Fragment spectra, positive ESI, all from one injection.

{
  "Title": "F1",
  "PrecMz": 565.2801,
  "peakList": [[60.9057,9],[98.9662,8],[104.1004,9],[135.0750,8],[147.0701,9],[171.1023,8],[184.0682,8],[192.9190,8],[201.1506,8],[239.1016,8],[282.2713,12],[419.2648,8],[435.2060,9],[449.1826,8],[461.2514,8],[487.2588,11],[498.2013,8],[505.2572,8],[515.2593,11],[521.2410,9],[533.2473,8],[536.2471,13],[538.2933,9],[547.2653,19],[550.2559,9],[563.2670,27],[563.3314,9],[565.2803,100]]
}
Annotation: Best ion formula, uncertain: C34H37N4O4+. Retention time: 509 s.

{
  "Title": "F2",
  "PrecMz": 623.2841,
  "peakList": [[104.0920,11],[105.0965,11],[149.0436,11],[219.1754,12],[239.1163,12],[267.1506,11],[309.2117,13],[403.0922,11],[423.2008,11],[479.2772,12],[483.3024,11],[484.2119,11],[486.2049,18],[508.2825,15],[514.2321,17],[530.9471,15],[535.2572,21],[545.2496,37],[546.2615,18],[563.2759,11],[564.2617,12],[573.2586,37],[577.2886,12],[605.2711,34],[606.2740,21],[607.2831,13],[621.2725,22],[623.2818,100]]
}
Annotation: Formula candidates: C34H40N4NaO6+ 0.08. Retention time: 510 s.

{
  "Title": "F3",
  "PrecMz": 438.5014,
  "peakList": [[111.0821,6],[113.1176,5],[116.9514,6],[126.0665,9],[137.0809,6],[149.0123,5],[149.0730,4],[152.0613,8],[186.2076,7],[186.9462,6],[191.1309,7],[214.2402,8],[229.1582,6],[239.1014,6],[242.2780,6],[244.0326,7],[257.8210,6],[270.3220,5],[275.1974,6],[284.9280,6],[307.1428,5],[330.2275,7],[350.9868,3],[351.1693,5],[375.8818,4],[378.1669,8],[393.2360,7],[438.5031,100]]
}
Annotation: Best ion formula, uncertain: C30H64N+. A better scan would help confirm this. Retention time: 531 s.

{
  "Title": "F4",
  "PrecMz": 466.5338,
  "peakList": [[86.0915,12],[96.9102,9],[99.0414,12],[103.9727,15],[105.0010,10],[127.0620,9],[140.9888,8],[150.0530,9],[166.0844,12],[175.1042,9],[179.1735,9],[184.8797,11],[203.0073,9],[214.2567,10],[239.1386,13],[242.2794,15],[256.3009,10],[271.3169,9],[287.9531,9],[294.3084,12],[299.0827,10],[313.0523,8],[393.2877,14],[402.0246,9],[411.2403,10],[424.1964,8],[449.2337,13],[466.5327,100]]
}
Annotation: Best ion formula, uncertain: C32H68N+. Some main peaks are unassigned, so the spectrum may be mixed. Retention time: 554 s.

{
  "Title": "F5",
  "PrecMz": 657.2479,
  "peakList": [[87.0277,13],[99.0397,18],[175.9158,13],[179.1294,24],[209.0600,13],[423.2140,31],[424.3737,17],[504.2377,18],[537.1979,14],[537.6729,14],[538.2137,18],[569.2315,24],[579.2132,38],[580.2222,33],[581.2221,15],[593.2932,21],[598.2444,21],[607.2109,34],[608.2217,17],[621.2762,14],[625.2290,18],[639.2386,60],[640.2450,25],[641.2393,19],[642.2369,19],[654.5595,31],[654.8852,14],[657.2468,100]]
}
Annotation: Losses from the precursor: H2O to 639.2386. Retention time: 555 s.

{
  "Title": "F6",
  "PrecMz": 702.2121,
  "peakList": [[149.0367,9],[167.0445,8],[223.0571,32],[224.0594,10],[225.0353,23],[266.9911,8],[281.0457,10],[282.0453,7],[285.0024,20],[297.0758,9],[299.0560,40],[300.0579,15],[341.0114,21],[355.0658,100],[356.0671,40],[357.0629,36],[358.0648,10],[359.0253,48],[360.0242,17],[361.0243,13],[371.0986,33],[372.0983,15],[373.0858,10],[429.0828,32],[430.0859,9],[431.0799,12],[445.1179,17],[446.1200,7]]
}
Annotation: Reads as siloxane background ion. Retention time: 562 s.

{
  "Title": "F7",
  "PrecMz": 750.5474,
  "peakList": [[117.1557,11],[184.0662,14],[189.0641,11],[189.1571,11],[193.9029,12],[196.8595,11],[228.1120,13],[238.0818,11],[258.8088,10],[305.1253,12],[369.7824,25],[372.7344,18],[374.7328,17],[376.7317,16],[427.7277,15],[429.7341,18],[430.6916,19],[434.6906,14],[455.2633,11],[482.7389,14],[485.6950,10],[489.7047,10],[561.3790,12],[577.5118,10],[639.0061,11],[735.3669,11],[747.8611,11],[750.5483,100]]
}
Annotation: Best ion formula, uncertain: C41H77NNaO9+. This ion alone may not settle the call. Some main peaks are unassigned, so the spectrum may be mixed. Retention time: 575 s.

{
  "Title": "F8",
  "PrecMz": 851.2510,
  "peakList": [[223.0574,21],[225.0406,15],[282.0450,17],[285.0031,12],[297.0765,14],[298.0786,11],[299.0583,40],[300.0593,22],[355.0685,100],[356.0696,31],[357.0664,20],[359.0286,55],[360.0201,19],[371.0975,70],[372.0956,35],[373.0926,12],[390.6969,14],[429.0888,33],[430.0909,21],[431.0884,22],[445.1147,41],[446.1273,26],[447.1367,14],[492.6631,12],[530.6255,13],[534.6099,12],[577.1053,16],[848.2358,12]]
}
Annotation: Assigned ions: 371.0975 C16H19O10+, 299.0583 C7H16NaO11+. Best ion formula, uncertain: C44H44NaO16+. Retention time: 620 s.

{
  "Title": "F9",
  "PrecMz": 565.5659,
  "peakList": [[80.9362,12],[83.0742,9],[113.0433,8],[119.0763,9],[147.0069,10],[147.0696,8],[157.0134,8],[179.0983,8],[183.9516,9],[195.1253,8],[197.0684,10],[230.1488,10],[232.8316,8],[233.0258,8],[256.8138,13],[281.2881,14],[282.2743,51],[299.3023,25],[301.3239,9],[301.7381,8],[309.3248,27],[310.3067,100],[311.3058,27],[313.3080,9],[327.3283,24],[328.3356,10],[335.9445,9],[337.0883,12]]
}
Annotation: Peaks explained: 311.3058 C19H39N2O+, 309.3248 C20H41N2+. Best ion formula, uncertain: C36H73N2O2+. Some main peaks are unassigned, so the spectrum may be mixed. Retention time: 629 s.

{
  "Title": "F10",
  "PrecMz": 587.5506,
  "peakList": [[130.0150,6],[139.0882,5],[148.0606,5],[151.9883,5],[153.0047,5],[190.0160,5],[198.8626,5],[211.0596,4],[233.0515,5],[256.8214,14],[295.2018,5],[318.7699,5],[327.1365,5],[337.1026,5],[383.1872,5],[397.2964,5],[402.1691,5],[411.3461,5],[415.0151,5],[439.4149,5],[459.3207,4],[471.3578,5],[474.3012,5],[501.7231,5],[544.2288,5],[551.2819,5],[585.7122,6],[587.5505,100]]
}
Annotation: Best ion formula, uncertain: C36H72N2NaO2+. This ion alone may not settle the call. Retention time: 632 s.

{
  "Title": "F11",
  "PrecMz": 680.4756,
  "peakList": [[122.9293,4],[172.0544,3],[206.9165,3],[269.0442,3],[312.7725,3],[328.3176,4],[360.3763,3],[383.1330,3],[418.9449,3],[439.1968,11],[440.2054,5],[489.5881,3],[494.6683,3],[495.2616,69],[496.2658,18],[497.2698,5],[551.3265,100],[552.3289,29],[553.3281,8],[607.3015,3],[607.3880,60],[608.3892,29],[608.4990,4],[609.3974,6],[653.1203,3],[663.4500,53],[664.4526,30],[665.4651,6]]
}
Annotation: Losses from the precursor: NH3 to 663.4500. Best ion formula, uncertain: C42H67NO4P+. A better scan would help confirm this. Retention time: 667 s.

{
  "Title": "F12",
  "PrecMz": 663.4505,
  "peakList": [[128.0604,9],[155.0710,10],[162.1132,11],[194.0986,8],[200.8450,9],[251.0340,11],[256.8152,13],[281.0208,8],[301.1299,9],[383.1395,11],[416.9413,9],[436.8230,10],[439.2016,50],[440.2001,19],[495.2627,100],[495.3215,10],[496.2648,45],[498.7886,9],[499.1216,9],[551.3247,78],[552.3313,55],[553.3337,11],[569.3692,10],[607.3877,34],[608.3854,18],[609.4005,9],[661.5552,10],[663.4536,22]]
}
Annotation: Losses from the precursor: C4H8 to 607.3877. Ion formula C42H64O4P+; adduct and structure open. A better scan would help confirm this. Retention time: 667 s.

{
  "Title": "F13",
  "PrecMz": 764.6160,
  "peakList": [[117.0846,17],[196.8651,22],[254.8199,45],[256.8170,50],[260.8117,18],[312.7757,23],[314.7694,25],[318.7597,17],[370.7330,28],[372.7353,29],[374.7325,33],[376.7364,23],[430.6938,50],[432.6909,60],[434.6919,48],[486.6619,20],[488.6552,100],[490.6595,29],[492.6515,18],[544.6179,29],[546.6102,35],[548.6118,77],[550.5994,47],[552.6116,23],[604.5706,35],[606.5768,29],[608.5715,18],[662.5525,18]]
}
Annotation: Best ion formula, uncertain: C42H87NO8P+. Some main peaks are unassigned, so the spectrum may be mixed. Retention time: 707 s.

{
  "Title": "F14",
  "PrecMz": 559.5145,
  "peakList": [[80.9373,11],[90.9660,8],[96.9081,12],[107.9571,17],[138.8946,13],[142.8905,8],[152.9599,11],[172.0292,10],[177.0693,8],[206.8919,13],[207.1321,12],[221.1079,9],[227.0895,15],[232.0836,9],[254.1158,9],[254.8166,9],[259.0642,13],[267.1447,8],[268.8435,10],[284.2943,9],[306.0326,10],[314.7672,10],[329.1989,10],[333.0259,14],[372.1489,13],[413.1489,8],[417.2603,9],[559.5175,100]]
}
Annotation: Best ion formula, uncertain: C34H68N2NaO2+. This ion alone may not settle the call. Retention time: 729 s.

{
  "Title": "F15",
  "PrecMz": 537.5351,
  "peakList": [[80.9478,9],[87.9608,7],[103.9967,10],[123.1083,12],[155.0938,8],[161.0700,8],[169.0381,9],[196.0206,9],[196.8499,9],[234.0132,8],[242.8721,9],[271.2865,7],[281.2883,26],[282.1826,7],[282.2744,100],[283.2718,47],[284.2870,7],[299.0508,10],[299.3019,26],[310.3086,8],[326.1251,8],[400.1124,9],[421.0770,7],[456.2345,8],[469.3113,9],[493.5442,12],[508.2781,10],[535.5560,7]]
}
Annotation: Losses from the precursor: CO2 to 493.5442. Best ion formula, uncertain: C34H69N2O2+. Some main peaks are unassigned, so the spectrum may be mixed. Retention time: 730 s.

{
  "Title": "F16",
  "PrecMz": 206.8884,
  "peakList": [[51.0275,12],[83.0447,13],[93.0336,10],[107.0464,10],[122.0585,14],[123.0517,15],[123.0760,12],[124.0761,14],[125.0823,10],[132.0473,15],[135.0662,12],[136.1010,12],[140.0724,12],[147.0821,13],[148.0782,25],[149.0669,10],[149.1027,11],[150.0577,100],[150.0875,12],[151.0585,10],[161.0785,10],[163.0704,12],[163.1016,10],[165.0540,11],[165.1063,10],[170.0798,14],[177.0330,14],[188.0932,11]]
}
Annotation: Not annotated. Retention time: 744 s.

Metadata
Study organism: Porites
MS platform: maXis
Method: maXis QTOF
Dataset: Coral Interface Metabolomics
